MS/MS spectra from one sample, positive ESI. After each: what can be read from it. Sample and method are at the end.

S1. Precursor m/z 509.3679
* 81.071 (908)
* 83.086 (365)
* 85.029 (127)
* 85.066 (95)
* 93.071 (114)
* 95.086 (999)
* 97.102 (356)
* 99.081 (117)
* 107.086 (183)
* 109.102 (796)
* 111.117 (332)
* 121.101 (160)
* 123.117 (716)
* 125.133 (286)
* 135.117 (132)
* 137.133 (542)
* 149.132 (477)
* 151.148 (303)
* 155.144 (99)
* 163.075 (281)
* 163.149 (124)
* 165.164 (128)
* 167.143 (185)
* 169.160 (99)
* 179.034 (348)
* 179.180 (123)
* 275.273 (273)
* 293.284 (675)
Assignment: Ranked ion formulas (unconfirmed): C26H53O9+, score 0.81. The first would be C26H52O9 as [M+H]+. Assuming C26H53O9+: assigned ions: 275.273 C20H35+, 179.180 C13H23+, 179.034 C9H7O4+, 169.160 C11H21O+, 167.143 C11H19O+, 165.164 C12H21+, 163.149 C12H19+, 163.075 C10H11O2+, 155.144 C10H19O+, 151.148 C11H19+, 149.132 C11H17+, 137.133 C10H17+, 135.117 C10H15+, 125.133 C9H17+, 123.117 C9H15+, 121.101 C9H13+, 111.117 C8H15+, 109.102 C8H13+, 107.086 C8H11+, 99.081 C6H11O+, 97.102 C7H13+, 95.086 C7H11+, 93.071 C7H9+, 85.066 C5H9O+, 85.029 C4H5O2+, 83.086 C6H11+, 81.071 C6H9+. tR 4.0 min.

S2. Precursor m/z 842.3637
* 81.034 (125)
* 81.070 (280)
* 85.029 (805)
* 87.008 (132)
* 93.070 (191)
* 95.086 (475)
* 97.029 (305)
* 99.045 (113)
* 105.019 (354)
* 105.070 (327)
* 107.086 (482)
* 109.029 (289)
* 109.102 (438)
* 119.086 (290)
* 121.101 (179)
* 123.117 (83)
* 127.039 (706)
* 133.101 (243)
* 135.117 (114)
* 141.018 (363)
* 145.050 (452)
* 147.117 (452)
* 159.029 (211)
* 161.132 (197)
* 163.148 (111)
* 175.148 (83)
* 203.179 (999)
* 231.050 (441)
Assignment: By mass alone: 163.148 C12H19+, 161.132 C12H17+, 147.117 C11H15+, 145.050 C6H9O4+, 141.018 C6H5O4+, 135.117 C10H15+, 133.101 C10H13+, 127.039 C6H7O3+, 123.117 C9H15+, 121.101 C9H13+, 119.086 C9H11+, 109.102 C8H13+, 109.029 C6H5O2+, 107.086 C8H11+, 105.070 C8H9+, 105.019 C3H5O4+, 99.045 C5H7O2+, 97.029 C5H5O2+, 95.086 C7H11+, 93.070 C7H9+, 87.008 C3H3O3+, 85.029 C4H5O2+, 81.070 C6H9+. tR 3.9 min.

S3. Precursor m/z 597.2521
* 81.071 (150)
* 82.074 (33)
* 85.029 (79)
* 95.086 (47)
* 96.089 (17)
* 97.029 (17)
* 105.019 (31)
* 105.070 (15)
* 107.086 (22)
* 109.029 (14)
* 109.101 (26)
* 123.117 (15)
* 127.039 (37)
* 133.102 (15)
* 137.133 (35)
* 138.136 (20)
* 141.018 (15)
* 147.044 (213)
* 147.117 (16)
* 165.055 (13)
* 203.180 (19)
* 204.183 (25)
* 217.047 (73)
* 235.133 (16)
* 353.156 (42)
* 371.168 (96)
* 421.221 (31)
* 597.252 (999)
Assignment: Tentative composition C27H42NaO13+. Another ion of the same compound would help confirm this. tR 3.9 min.
Fragment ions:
- 81.071 C6H9+
- 85.029 C4H5O2+
- 95.086 C7H11+
- 97.029 C5H5O2+
- 105.019 C3H5O4+
- 105.070 C8H9+
- 107.086 C8H11+
- 109.029 C6H5O2+
- 109.101 C8H13+
- 123.117 C9H15+
- 127.039 C6H7O3+
- 133.102 C10H13+
- 137.133 C10H17+
- 141.018 C6H5O4+
- 147.044 C9H7O2+
- 147.117 C11H15+
- 165.055 C9H9O3+
- 203.180 C15H23+
- 217.047 C10H10NaO4+
- 235.133 C14H19O3+
- 371.168 C16H28NaO8+
- 421.221 C21H34NaO7+
- 597.252 C27H42NaO13+ (precursor)

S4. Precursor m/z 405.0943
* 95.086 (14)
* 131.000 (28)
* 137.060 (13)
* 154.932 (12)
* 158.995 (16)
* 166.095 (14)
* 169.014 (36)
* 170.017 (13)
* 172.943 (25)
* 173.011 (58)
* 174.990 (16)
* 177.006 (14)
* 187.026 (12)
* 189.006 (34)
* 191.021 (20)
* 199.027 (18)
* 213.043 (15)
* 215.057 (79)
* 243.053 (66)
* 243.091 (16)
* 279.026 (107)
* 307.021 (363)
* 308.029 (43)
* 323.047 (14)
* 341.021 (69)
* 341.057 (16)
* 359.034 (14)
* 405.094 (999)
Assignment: Tentative composition C21H18NaO7+. A better scan would help confirm this. tR 4.0 min.
Fragment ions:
- 169.014 C7H5O5+
- 279.026 C14H8NaO5+
- 307.021 C15H8NaO6+ loss of C6H10O
- 308.029 C15H9NaO6+•
- 405.094 C21H18NaO7+ (precursor)

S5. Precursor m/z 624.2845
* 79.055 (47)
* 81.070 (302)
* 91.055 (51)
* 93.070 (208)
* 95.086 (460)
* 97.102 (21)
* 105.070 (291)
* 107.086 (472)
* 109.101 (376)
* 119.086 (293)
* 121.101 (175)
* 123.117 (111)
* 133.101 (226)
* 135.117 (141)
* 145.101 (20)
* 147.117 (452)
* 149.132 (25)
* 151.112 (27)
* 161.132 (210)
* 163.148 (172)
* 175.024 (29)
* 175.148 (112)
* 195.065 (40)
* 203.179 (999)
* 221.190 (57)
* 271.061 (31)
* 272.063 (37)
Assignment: C27H46NO15+; most likely C27H42O15 as [M+NH4]+. No structure assigned. tR 4.0 min.
Fragment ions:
- 79.055 C6H7+
- 81.070 C6H9+
- 91.055 C7H7+
- 93.070 C7H9+
- 95.086 C7H11+
- 105.070 C8H9+
- 107.086 C8H11+
- 109.101 C8H13+
- 119.086 C9H11+
- 121.101 C9H13+
- 123.117 C9H15+
- 133.101 C10H13+
- 135.117 C10H15+
- 147.117 C11H15+
- 161.132 C12H17+
- 163.148 C12H19+
- 175.148 C13H19+
- 203.179 C15H23+
- 221.190 C15H25O+

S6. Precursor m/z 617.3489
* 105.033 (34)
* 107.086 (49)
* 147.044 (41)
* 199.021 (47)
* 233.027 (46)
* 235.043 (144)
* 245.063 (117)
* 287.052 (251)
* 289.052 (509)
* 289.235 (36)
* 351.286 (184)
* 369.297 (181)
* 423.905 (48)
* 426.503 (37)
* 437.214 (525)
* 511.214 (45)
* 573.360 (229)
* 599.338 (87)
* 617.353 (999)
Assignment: Tentative composition C29H54NaO12+. tR 4.1 min.

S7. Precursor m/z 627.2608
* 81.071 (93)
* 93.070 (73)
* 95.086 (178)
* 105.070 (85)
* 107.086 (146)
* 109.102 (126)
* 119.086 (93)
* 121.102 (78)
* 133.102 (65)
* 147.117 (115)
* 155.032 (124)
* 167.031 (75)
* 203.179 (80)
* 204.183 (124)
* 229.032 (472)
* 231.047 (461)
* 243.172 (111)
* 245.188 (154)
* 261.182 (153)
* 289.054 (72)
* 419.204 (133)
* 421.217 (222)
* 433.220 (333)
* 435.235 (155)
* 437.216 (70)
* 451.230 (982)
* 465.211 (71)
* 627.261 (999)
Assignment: Tentative composition C28H44NaO14+. Another ion of the same compound would help confirm this. tR 3.9 min.
Fragment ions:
- 81.071 C6H9+
- 93.070 C7H9+
- 95.086 C7H11+
- 105.070 C8H9+
- 107.086 C8H11+
- 109.102 C8H13+
- 119.086 C9H11+
- 121.102 C9H13+
- 133.102 C10H13+
- 147.117 C11H15+
- 155.032 C5H8NaO4+
- 167.031 C6H8NaO4+
- 203.179 C15H23+
- 229.032 C7H10NaO7+
- 231.047 C7H12NaO7+
- 243.172 C15H24NaO+
- 245.188 C15H26NaO+
- 289.054 C9H14NaO9+
- 419.204 C21H32NaO7+
- 433.220 C22H34NaO7+
- 435.235 C22H36NaO7+
- 437.216 C21H34NaO8+
- 451.230 C22H36NaO8+
- 465.211 C22H34NaO9+
- 627.261 C28H44NaO14+ (precursor)

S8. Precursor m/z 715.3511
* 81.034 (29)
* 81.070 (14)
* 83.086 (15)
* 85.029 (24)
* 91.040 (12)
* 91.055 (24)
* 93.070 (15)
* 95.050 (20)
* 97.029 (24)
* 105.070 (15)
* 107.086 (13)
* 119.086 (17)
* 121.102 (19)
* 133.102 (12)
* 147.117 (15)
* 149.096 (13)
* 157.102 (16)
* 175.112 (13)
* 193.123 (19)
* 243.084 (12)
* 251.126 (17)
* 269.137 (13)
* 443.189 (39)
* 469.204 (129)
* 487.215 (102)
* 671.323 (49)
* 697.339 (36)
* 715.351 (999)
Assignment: Tentative composition C33H56NaO15+. tR 3.9 min.
Fragment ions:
- 81.034 C5H5O+
- 81.070 C6H9+
- 83.086 C6H11+
- 85.029 C4H5O2+
- 91.040 C3H7O3+
- 91.055 C7H7+
- 93.070 C7H9+
- 95.050 C6H7O+
- 97.029 C5H5O2+
- 105.070 C8H9+
- 107.086 C8H11+
- 119.086 C9H11+
- 121.102 C9H13+
- 133.102 C10H13+
- 147.117 C11H15+
- 149.096 C10H13O+
- 157.102 C12H13+
- 175.112 C12H15O+
- 193.123 C12H17O2+
- 243.084 C9H16NaO6+
- 251.126 C12H20NaO4+
- 269.137 C12H22NaO5+
- 443.189 C19H32NaO10+
- 469.204 C21H34NaO10+
- 487.215 C21H36NaO11+
- 715.351 C33H56NaO15+ (precursor)

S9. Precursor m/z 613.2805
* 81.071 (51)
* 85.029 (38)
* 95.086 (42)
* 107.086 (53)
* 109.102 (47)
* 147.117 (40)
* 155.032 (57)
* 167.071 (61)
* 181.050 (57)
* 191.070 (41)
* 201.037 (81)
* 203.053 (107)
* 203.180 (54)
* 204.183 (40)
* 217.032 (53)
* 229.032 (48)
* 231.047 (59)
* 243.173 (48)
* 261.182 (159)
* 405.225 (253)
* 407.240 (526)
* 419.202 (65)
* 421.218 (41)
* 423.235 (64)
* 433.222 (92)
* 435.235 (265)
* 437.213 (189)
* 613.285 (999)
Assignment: Tentative composition C25H45N2O15+. Another ion of the same compound would help confirm this. tR 3.9 min.
Fragment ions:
- 81.071 C6H9+
- 85.029 C4H5O2+
- 95.086 C7H11+
- 107.086 C8H11+
- 109.102 C8H13+
- 147.117 C11H15+
- 167.071 C9H11O3+
- 181.050 C9H9O4+
- 191.070 C11H11O3+
- 203.180 C15H23+
- 231.047 C4H11N2O9+
- 261.182 C12H25N2O4+
- 405.225 C18H33N2O8+
- 407.240 C18H35N2O8+
- 421.218 C18H33N2O9+
- 423.235 C18H35N2O9+
- 433.222 C24H33O7+
- 435.235 C19H35N2O9+
- 437.213 C18H33N2O10+
- 613.285 C25H45N2O15+ (precursor)

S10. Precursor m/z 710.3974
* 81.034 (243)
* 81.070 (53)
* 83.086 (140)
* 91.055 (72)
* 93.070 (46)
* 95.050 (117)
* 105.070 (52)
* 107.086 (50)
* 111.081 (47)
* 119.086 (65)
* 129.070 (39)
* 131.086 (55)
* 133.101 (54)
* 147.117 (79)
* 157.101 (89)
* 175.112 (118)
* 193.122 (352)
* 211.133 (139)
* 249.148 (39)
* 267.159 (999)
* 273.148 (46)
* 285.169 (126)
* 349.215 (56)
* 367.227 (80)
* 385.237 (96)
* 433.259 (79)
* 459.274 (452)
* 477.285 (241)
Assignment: By mass alone: 157.101 C12H13+, 147.117 C11H15+, 133.101 C10H13+, 131.086 C10H11+, 119.086 C9H11+, 107.086 C8H11+, 105.070 C8H9+, 95.050 C6H7O+, 91.055 C7H7+, 83.086 C6H11+, 81.070 C6H9+, 81.034 C5H5O+. tR 3.9 min.

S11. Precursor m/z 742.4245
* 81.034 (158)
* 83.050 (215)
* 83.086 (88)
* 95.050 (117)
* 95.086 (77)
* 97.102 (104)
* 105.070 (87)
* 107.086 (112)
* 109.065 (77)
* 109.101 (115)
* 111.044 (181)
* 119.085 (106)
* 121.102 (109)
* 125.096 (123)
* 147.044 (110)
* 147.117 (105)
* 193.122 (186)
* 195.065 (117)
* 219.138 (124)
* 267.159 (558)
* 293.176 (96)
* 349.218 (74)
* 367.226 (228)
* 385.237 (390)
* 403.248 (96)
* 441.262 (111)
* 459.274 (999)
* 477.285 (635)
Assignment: Tentative composition C34H64NO16+. Another ion of the same compound would help confirm this. tR 4.0 min.
Fragment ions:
- 81.034 C5H5O+
- 83.050 C5H7O+
- 83.086 C6H11+
- 95.050 C6H7O+
- 95.086 C7H11+
- 97.102 C7H13+
- 105.070 C8H9+
- 107.086 C8H11+
- 109.065 C7H9O+
- 109.101 C8H13+
- 111.044 C6H7O2+
- 119.085 C9H11+
- 121.102 C9H13+
- 125.096 C8H13O+
- 147.044 C9H7O2+
- 147.117 C11H15+
- 193.122 C12H17O2+
- 195.065 C10H11O4+
- 219.138 C14H19O2+
- 267.159 C15H23O4+
- 293.176 C17H25O4+
- 385.237 C24H33O4+
- 403.248 C24H35O5+

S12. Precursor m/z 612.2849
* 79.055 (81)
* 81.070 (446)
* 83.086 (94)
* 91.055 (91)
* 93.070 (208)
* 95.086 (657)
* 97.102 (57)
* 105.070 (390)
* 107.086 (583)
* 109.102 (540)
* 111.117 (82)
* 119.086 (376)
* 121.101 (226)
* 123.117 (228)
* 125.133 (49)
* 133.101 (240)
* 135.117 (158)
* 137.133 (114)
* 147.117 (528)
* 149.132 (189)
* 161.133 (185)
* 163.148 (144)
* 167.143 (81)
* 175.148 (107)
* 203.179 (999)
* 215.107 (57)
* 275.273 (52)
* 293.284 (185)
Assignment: Ranked ion formulas (unconfirmed): C26H46NO15+, score 0.63. The first would be C26H42O15 as [M+NH4]+. Assuming C26H46NO15+: fragment formulas: 293.284 C20H37O+, 275.273 C20H35+, 215.107 C14H15O2+, 203.179 C15H23+, 175.148 C13H19+, 167.143 C11H19O+, 163.148 C12H19+, 161.133 C12H17+, 149.132 C11H17+, 147.117 C11H15+, 137.133 C10H17+, 135.117 C10H15+, 133.101 C10H13+, 125.133 C9H17+, 123.117 C9H15+, 121.101 C9H13+, 119.086 C9H11+, 111.117 C8H15+, 109.102 C8H13+, 107.086 C8H11+, 105.070 C8H9+, 97.102 C7H13+, 95.086 C7H11+, 93.070 C7H9+, 91.055 C7H7+, 83.086 C6H11+, 81.070 C6H9+, 79.055 C6H7+. tR 4.0 min.

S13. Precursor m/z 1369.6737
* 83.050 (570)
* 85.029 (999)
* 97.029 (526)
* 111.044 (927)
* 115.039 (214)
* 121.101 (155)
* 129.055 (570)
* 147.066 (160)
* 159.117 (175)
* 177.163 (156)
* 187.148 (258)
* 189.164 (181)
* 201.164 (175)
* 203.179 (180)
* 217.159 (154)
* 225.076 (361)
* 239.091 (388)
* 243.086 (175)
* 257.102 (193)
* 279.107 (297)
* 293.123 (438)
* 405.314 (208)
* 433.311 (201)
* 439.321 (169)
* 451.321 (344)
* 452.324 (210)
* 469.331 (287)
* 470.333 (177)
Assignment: By mass alone: 159.117 C12H15+, 147.066 C6H11O4+, 129.055 C6H9O3+, 121.101 C9H13+, 115.039 C5H7O3+, 111.044 C6H7O2+, 97.029 C5H5O2+, 85.029 C4H5O2+, 83.050 C5H7O+. tR 4.0 min.

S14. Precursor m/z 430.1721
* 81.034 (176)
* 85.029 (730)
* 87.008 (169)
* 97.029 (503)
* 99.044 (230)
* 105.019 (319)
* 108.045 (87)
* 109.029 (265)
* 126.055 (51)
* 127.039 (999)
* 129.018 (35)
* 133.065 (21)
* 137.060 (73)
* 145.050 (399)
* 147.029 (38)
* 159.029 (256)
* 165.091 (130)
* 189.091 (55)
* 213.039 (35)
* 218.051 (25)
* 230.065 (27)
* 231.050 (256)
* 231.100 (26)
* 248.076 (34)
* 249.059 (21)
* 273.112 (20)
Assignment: [M+NH4]+ of C19H24O10; a weak lead is C=CCc1ccc(OC2OC(COC(=O)CC(=O)O)C(O)C(O)C2O)c(OC)c1 or something close to it. tR 3.9 min.
Fragment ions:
- 81.034 C5H5O+
- 85.029 C4H5O2+
- 87.008 C3H3O3+
- 97.029 C5H5O2+
- 99.044 C5H7O2+
- 105.019 C3H5O4+
- 109.029 C6H5O2+
- 127.039 C6H7O3+
- 137.060 C8H9O2+
- 145.050 C6H9O4+
- 159.029 C6H7O5+
- 165.091 C10H13O2+
- 189.091 C12H13O2+
- 231.050 C9H11O7+
Candidates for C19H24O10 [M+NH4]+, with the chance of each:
- C=CCc1ccc(OC2OC(COC(=O)CC(=O)O)C(O)C(O)C2O)c(OC)c1, p=0.26
- other, p=0.74

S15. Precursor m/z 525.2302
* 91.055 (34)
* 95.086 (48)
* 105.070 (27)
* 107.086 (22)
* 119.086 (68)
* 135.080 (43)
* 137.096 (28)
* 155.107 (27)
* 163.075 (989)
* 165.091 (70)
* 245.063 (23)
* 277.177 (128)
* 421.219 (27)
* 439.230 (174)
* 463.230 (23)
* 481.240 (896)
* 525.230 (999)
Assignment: C24H38NaO11+; most likely C24H38O11 as [M+Na]+. No structure assigned. tR 4.1 min.
Fragment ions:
- 95.086 C7H11+
- 119.086 C9H11+
- 135.080 C9H11O+
- 163.075 C10H11O2+
- 165.091 C10H13O2+
- 277.177 C15H26NaO3+
- 439.230 C21H36NaO8+ loss of C3H2O3
- 481.240 C23H38NaO9+ loss of CO2
- 525.230 C24H38NaO11+ (precursor)

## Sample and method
Organism: Stachytarpheta cayennensis
Mass spectrometer: Q Exactive
Sample metadata: latitude and longitude as deposited: 21.64 N, 158.06 W; extract: methanol-water (4:1); material: plant; method: C18 reverse phase, positive mode, Q Exactive
Dataset: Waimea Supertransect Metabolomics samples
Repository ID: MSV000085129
